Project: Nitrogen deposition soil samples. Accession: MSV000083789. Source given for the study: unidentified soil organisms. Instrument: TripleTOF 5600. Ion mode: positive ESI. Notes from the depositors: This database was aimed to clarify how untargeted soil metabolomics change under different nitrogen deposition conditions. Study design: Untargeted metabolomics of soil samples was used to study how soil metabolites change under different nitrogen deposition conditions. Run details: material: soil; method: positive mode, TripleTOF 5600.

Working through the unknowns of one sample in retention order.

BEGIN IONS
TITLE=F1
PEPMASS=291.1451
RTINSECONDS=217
45.0373 19
59.0510 34
69.0341 100 C4H5O+
87.0451 62 C4H7O2+
101.0614 50 C5H9O2+
108.9962 4
111.0095 16 C5H3O3+
113.0280 31
119.0695 56 C5H11O3+
146.0604 21
155.0705 41 C8H11O3+
157.0511 26 C7H9O4+
173.0817 10 C8H13O4+
201.0783 11 C9H13O5+
245.0977 6
274.2142 13
274.2238 63
END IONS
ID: [M+H]+ of C13H22O7; a weak lead is COC(=O)CC(C)OC(=O)CC(C)OC(=O)CC(C)O or something close to it. Confidence 0.51.
Ranked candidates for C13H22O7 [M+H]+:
  COC(=O)CC(C)OC(=O)CC(C)OC(=O)CC(C)O 0.34
  something else 0.66

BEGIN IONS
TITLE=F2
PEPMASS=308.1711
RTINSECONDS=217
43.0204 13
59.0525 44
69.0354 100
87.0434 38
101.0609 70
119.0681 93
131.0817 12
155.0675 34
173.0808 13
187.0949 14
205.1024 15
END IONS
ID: Ion formula probably C13H26NO7+. A better scan would help confirm this. Much of the strong signal is not assigned to this ion.

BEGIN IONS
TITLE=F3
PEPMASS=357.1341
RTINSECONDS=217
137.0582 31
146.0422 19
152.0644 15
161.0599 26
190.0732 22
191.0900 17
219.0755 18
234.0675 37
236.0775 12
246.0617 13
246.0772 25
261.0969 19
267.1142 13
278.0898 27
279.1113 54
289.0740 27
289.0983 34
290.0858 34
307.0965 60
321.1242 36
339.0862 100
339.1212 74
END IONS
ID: Ion formula probably C20H21O6+. A better scan would help confirm this. Much of the strong signal is not assigned to this ion.

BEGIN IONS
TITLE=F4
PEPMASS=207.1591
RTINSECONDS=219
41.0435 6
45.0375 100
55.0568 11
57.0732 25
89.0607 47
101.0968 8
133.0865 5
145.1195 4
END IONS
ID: [M+H]+ of C10H22O4; best candidate, uncertain: Triethylene glycol monobutyl ether, CCCCOCCOCCOCCO. Much of the strong signal is not assigned to this ion.

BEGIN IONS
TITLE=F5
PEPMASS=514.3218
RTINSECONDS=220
89.0629 10
151.0961 8 C6H15O4+
155.0722 15 C8H11O3+
177.0585 8
205.1004 9 C16H13+
205.1099 11
207.1579 100 C10H23O4+
224.1871 33
279.1678 5
291.1469 48
END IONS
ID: Likely formula C23H44O11 ([M+NH4]+, ion C23H48NO11+). Confidence 0.71.

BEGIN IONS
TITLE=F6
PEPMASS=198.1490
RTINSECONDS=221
41.0424 11
51.0261 8
55.0587 16
57.0343 26 C3H5O+
65.0385 13 C5H5+
67.0549 46 C5H7+
77.0387 37 C6H5+
79.0549 100 C6H7+
81.0704 32 C6H9+
83.0474 10
91.0537 46 C7H7+
93.0683 49
97.0602 8
105.0679 13
107.0842 40
109.0964 9
117.0671 18
119.0893 36
121.0992 9
135.1143 18
145.1066 13
181.1200 11
END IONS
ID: The ion is C11H20NO2+. A better scan would help confirm this. Confidence 0.98.

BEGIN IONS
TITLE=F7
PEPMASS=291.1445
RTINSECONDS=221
41.0419 10
43.0238 4
45.0363 6
59.0515 34
69.0350 100 C4H5O+
87.0446 91 C4H7O2+
101.0621 77
111.0071 5 C5H3O3+
113.0319 17
119.0709 49 C5H11O3+
155.0740 17
157.0515 26 C7H9O4+
263.1126 7 C11H19O7+
274.2153 7
END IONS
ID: [M+H]+ of C13H22O7; best candidate, uncertain: COC(=O)CC(C)OC(=O)CC(C)OC(=O)CC(C)O. Class: Carboxylic acids and derivatives. Confidence 0.52.
Ranked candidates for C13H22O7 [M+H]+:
  COC(=O)CC(C)OC(=O)CC(C)OC(=O)CC(C)O 0.52
  3-[3-(4-hydroxybutanoyloxy)pentanoyloxy]butanoic acid, CCC(CC(=O)OC(C)CC(=O)O)OC(=O)CCCO 0.04
  something else 0.44

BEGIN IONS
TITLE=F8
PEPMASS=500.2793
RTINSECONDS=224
117.0337 9 C8H5O+
145.0276 30
177.0559 100 C10H9O3+
279.1731 45
305.1526 7
455.1979 13
455.2224 54 C25H31N2O6+
END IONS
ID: Ion formula probably C27H38N3O6+. Confidence 0.66.

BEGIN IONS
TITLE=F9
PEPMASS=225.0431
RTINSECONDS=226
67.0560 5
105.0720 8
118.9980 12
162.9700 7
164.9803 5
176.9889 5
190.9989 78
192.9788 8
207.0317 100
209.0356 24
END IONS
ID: Likely siloxane background ion. Confidence 0.95.

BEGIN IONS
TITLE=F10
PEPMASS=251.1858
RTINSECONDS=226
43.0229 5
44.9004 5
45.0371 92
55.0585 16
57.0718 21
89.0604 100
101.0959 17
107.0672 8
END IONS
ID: [M+H]+ of C12H26O5; a weak lead is Tetraethyleneglycol monobutyl ether, CCCCOCCOCCOCCOCCO or something close to it.

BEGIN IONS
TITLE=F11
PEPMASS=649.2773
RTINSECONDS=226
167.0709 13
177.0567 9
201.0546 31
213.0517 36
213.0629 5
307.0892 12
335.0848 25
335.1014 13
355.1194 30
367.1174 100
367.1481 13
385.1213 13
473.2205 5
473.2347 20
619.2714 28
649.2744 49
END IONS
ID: Losses from the precursor: CH2O to 619.2714. Tentative formulas, best first: C33H46O11P+ (100% of fragment height).

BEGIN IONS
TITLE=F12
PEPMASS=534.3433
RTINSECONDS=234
72.0815 4 C4H10N+
110.0717 10 C5H8N3+
164.1185 7 C9H14N3+
171.1518 4
199.1445 6 C10H19N2O2+
209.1368 10
225.1922 3
237.1354 8 C11H17N4O2+
254.1597 3
265.1336 4 C17H17N2O+
291.1805 3
298.2106 3
318.1905 13
336.2091 15
364.1897 3
407.2798 8
435.2637 5 C22H35N4O5+
435.2773 11
463.2740 5
489.3204 4 C25H41N6O4+
506.3420 11 C25H44N7O4+
534.3384 100 C26H44N7O5+ precursor
END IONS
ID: Likely formula C26H43N7O5 ([M+H]+, ion C26H44N7O5+). Confidence 0.87.
Ranked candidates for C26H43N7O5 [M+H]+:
  CC(C)C1NC(=O)C(Cc2cnc[nH]2)NC(=O)C(C(C)C)NC(=O)C(C(C)C)NC(=O)C(C(C)C)NC1=O (in silico) 0.22
  something else 0.78

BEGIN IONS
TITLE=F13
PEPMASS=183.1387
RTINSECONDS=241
41.0421 17
55.0562 5
55.0625 5
55.9385 51
56.9450 41
65.0392 5 C5H5+
67.0557 100 C5H7+
69.0710 17 C5H9+
77.0409 48
79.0550 39 C6H7+
81.0705 61 C6H9+
85.0667 25
91.0537 45 C7H7+
93.0776 7
95.0798 13
95.0844 33 C7H11+
97.0657 7 C6H9O+
97.9706 60
98.9850 20
100.9288 7
137.0604 8
147.1160 33 C11H15+
END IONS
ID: Likely formula C11H18O2 ([M+H]+, ion C11H19O2+). Confidence 0.84.

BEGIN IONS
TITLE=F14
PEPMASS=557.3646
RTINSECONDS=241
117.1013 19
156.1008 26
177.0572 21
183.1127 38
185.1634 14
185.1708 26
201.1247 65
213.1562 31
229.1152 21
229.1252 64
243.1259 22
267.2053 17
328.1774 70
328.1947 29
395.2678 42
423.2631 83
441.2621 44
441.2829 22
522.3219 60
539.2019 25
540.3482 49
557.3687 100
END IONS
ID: By mass alone: 117.1013 C5H13N2O+.

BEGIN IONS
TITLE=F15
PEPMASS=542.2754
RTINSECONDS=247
131.0843 22
150.0704 15
153.0700 19 C12H9+
155.0862 31 C12H11+
181.0993 17
183.1148 47
187.1169 17
193.1014 39 C15H13+
211.1101 43
215.1126 46
229.1230 100 C15H17O2+
243.1009 78 C15H15O3+
261.1029 20
261.1162 61
279.1229 53 C15H19O5+
281.0883 16
299.1242 27
425.2014 36
429.2145 26
489.2439 49
507.2491 21
542.2740 44 C30H40NO8+ precursor
END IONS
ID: Ion formula probably C30H40NO8+. Confidence 0.61.

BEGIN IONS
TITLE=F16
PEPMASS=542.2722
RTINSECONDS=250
173.0965 7 C12H13O+
185.1333 11 C14H17+
193.1014 7 C15H13+
229.1218 100 C15H17O2+
243.1105 8
279.1207 27
341.1999 20
542.2722 49 C30H40NO8+ precursor
END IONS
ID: Likely formula C30H36O8 ([M+NH4]+, ion C30H40NO8+). A better scan would help confirm this. Confidence 0.88.

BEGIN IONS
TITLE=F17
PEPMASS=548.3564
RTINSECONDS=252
110.0727 11 C5H8N3+
185.1645 3 C10H21N2O+
223.1537 7
237.1341 11
239.2085 4
251.1465 8 C7H19N6O4+
254.1643 3
284.0887 4 C12H10N7O2+
291.1863 4 C20H23N2+
350.2157 7 C12H28N7O5+
364.2029 4
407.2783 6
411.2887 3
421.2957 4
432.2755 5
435.2682 15
449.2601 5
449.2868 8 C22H37N6O4+
477.2790 4 C23H37N6O5+
520.3597 26 C26H46N7O4+
531.2585 4
548.3557 100 C27H46N7O5+ precursor
END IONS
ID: Ion formula probably C27H46N7O5+. Confidence 0.61.

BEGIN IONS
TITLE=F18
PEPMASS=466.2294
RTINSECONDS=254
69.0351 79 C4H5O+
87.0453 28 C4H7O2+
105.0535 5 C4H9O3+
137.1349 5
155.0710 100 C8H11O3+
159.1226 7
173.0797 31
191.0924 20 C8H15O5+
207.1065 9
231.0758 9
241.0886 4 C15H13O3+
241.1102 15
259.1234 56
277.1227 5
277.1356 13
335.1220 10
345.1539 23 C16H25O8+
363.1678 28 C16H27O9+
431.1835 6
431.2275 20
449.1963 9
END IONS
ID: [M+NH4]+ of C20H32O11; best candidate, uncertain: CC(O)CC(=O)OC(C)CC(=O)OC(C)CC(=O)OC(C)CC(=O)OC(C)CC(=O)O. Class: Carboxylic acids and derivatives. Confidence 0.65.
Ranked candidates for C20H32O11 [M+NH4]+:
  CC(O)CC(=O)OC(C)CC(=O)OC(C)CC(=O)OC(C)CC(=O)OC(C)CC(=O)O 0.65
  something else 0.35

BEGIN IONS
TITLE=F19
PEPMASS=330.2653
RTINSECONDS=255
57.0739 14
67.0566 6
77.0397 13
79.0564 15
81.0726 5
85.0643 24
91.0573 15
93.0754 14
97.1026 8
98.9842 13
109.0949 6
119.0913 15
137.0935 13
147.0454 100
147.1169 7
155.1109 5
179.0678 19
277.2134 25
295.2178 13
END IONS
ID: Ion formula probably C18H36NO4+. Much of the strong signal is not assigned to this ion.

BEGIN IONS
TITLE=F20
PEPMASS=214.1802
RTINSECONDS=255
41.0397 13 C3H5+
43.0224 53
55.0603 10
67.0570 44
69.0694 15 C5H9+
69.0742 24
79.0583 20
81.0711 76 C6H9+
83.0814 12
83.0887 29
84.9587 25
91.0529 4
93.0736 17
95.0870 100 C7H11+
97.0678 18
97.1033 4
109.1042 33
121.1011 30 C9H13+
133.0986 21
151.1474 88 C11H19+
197.1536 57 C12H21O2+
END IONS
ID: The ion is C12H24NO2+. A better scan would help confirm this. Confidence 0.98.

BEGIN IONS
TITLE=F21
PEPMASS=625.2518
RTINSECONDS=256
121.0646 13 C8H9O+
163.0367 7 C4H7N2O5+
189.0861 24 C7H13N2O4+
221.0802 35 C12H13O4+
297.1102 10 C13H17N2O6+
307.1028 92
323.0938 10 C19H15O5+
325.0875 11 C22H13O3+
325.0998 42
325.1116 100
351.0871 88 C20H15O6+
462.1899 50
END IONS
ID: Likely Grossamide or its isomer, COc1cc(C2Oc3c(OC)cc(C=CC(=O)NCCc4ccc(O)cc4)cc3C2C(=O)NCCc2ccc(O)cc2)ccc1O or a close isomer (C36H36N2O8, [M+H]+). Confidence 0.87.
Ranked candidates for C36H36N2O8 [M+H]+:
  Grossamide or its isomer, COc1cc(C2Oc3c(OC)cc(C=CC(=O)NCCc4ccc(O)cc4)cc3C2C(=O)NCCc2ccc(O)cc2)ccc1O 0.47
  COc1cc(C=C(Oc2ccc(C=CC(=O)NCCc3ccc(O)cc3)cc2OC)C(=O)NCCc2ccc(O)cc2)ccc1O 0.03
  something else 0.50

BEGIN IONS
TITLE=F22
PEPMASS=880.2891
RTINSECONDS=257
145.0260 5
169.0492 10 C8H9O4+
177.0550 53 C10H9O3+
285.0723 7
289.0933 8 C12H17O8+
303.0851 11 C16H15O6+
345.0975 21 C18H17O7+
557.1694 100
END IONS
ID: [M+NH4]+ of C40H46O21; a weak lead is COc1cc(C=CC(=O)OCC2OC(COC(C)=O)(OC3OC(COC(C)=O)C(OC(C)=O)C(O)C3OC(C)=O)C(OC(=O)C=Cc3ccc(O)c(OC)c3)C2O)ccc1O or something close to it. Class: Carboxylic acids and derivatives. Confidence 0.54.
Ranked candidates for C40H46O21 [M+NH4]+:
  COc1cc(C=CC(=O)OCC2OC(COC(C)=O)(OC3OC(COC(C)=O)C(OC(C)=O)C(O)C3OC(C)=O)C(OC(=O)C=Cc3ccc(O)c(OC)c3)C2O)ccc1O 0.54
  COc1cc(C=CC(=O)OCC2OC(COC(C)=O)(OC3OC(COC(C)=O)C(O)C(OC(C)=O)C3OC(C)=O)C(OC(=O)C=Cc3ccc(O)c(OC)c3)C2O)ccc1O 0.17
  COc1cc(C=CC(=O)OCC2OC(COC(C)=O)(OC3OC(COC(C)=O)C(OC(C)=O)C(OC(C)=O)C3O)C(OC(=O)C=Cc3ccc(O)c(OC)c3)C2O)ccc1O 0.16
  something else 0.13
